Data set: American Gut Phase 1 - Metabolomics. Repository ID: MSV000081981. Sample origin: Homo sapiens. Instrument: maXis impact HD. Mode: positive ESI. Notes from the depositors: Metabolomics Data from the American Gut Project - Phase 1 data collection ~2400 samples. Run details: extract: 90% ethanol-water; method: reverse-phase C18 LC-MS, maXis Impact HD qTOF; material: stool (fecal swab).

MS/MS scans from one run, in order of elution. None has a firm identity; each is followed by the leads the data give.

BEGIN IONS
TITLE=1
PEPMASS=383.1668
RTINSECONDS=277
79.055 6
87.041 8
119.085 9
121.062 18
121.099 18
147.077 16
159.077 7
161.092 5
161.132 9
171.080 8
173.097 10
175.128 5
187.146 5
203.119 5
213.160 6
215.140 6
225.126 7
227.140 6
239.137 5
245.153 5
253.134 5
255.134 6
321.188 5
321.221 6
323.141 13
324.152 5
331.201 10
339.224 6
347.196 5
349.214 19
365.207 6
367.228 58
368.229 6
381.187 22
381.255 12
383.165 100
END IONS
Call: C17H28NaO8+; most likely C17H28O8 as [M+Na]+. No structure assigned.

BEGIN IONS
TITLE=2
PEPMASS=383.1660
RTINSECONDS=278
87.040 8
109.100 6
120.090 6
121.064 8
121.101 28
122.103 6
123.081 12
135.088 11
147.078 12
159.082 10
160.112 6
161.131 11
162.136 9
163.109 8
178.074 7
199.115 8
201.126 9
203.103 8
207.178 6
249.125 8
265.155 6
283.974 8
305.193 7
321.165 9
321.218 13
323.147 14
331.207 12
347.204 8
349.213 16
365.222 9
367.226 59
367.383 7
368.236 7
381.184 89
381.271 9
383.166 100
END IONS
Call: Best ion formula, uncertain: C17H28NaO8+. A better scan would help confirm this.

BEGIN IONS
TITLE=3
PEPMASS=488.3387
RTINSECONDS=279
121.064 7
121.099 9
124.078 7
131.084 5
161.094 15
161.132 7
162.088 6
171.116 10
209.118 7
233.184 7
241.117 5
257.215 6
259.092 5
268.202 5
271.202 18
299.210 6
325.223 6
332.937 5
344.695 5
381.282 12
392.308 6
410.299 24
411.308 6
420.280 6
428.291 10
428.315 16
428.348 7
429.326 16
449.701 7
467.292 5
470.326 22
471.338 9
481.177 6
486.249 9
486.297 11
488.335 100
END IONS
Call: Best ion formula, uncertain: C29H46NO5+. A better scan would help confirm this.

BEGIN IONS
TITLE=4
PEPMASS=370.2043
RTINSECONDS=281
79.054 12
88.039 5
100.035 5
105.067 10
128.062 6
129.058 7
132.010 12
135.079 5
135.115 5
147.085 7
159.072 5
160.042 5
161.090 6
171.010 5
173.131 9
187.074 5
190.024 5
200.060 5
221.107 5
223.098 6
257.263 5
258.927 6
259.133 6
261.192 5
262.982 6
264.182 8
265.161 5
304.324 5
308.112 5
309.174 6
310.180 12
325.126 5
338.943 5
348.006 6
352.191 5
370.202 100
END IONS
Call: Best ion formula, uncertain: C19H32NO4S+. A better scan would help confirm this.

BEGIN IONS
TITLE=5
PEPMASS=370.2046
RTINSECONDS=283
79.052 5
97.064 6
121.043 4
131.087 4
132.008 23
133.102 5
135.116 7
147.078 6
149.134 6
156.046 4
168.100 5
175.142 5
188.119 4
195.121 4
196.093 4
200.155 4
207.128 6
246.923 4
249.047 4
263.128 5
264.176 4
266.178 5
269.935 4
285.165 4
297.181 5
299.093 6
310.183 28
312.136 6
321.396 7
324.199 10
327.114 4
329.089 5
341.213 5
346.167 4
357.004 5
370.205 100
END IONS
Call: By mass alone: 135.116 C10H15+, 97.064 C6H9O+. No confident formula. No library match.

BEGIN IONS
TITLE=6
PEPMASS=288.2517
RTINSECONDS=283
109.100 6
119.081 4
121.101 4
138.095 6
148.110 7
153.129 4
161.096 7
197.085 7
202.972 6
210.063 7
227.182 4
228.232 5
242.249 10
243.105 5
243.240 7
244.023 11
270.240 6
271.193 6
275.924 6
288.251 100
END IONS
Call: Composition C16H34NO3+; not identified further. A better scan would help confirm this.

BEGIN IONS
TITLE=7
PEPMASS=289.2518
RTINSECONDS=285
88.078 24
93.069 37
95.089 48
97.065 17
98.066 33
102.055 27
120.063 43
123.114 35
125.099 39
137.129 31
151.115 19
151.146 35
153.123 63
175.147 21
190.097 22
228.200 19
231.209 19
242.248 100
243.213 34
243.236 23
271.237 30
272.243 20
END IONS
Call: Best ion formula, uncertain: C20H33O+.

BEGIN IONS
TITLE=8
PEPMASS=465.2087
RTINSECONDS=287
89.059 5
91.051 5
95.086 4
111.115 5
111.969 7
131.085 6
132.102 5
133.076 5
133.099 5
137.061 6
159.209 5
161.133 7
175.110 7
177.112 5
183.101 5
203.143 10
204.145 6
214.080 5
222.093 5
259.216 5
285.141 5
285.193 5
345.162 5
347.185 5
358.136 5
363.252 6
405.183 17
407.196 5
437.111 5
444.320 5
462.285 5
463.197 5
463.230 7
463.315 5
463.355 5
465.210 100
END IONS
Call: Losses from the precursor: C2H4O2 to 405.183, C6H12O6 to 285.141. By mass alone: 132.102 C6H14NO2+, 131.085 C10H11+, 111.115 C8H15+, 89.059 C4H9O2+. No confident formula. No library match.

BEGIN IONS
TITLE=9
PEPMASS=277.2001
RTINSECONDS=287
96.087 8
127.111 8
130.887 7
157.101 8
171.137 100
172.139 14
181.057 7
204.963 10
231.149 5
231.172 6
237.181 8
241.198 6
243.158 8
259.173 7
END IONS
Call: Best ion formula, uncertain: C14H29O5+. A better scan would help confirm this.
Peaks: m/z 127.111 C8H15O+; m/z 171.137 C10H19O2+; m/z 243.158 C13H23O4+ (CH6O lost)

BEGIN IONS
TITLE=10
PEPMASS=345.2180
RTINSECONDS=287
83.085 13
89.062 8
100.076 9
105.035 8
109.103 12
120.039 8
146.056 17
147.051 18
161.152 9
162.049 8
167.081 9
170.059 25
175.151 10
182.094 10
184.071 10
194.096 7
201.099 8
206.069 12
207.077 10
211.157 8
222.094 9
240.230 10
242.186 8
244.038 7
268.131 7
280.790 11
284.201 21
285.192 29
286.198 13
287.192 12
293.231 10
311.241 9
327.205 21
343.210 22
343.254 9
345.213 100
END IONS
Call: Losses from the precursor: H2O to 327.205. By mass alone: 161.152 C9H21O2+, 83.085 C6H11+. No confident formula. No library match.

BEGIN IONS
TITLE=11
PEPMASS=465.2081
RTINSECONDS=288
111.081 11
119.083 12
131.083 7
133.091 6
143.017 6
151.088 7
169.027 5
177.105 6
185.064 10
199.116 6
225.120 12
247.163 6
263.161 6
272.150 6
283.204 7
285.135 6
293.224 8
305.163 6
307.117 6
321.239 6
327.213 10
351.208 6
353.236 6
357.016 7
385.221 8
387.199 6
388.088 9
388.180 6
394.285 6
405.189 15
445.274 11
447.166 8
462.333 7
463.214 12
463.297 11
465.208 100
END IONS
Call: Best ion formula, uncertain: C22H34NaO9+. A better scan would help confirm this.

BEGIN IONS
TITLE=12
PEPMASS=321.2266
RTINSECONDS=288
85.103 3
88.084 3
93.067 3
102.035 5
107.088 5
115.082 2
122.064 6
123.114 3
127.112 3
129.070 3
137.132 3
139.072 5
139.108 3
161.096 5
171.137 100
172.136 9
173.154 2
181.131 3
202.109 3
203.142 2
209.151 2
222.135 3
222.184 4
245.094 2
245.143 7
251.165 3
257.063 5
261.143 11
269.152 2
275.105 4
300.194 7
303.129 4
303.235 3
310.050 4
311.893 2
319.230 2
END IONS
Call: Best ion formula, uncertain: C16H33O6+.
Structure candidates for C16H32O6 [M+H]+, most likely first: 2-[2-[2-(2-hydroxyethoxy)ethoxy]ethoxy]ethyl octanoate, CCCCCCCC(=O)OCCOCCOCCOCCO, p=31%; CCCCC(CC)C(=O)OCCOCCOCCOCCO, p=14%; something else, p=55%
Peaks: m/z 161.096 C11H13O+; m/z 171.137 C10H19O2+

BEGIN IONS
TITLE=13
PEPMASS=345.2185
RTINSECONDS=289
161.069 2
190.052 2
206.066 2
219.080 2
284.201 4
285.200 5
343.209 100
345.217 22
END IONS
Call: Best ion formula, uncertain: C20H29N2O3+. A better scan would help confirm this. Much of the strong signal is not assigned to this ion.

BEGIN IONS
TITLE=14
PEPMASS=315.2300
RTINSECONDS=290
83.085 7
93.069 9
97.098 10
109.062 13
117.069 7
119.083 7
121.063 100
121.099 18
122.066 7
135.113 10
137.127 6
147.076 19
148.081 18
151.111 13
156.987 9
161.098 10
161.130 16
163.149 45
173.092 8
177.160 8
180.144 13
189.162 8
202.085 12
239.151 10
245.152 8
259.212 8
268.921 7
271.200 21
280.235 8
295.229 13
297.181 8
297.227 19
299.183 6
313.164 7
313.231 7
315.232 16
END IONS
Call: Composition C21H31O2+; not identified further. A better scan would help confirm this.

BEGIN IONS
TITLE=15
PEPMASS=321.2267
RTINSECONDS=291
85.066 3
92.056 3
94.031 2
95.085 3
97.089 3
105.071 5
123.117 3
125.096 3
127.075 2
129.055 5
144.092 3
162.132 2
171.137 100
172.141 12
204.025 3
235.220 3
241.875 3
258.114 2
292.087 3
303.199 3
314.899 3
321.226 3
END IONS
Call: [M+H]+ of C16H32O6, probably 2-[2-[2-(2-hydroxyethoxy)ethoxy]ethoxy]ethyl octanoate, CCCCCCCC(=O)OCCOCCOCCOCCO. Likely class: Fatty Acyls. A better scan would help confirm this.
Structure candidates for C16H32O6 [M+H]+, most likely first: 2-[2-[2-(2-hydroxyethoxy)ethoxy]ethoxy]ethyl octanoate, CCCCCCCC(=O)OCCOCCOCCOCCO, p=74%; something else, p=26%
Peaks: m/z 171.137 C10H19O2+; m/z 321.226 C16H33O6+ (precursor)
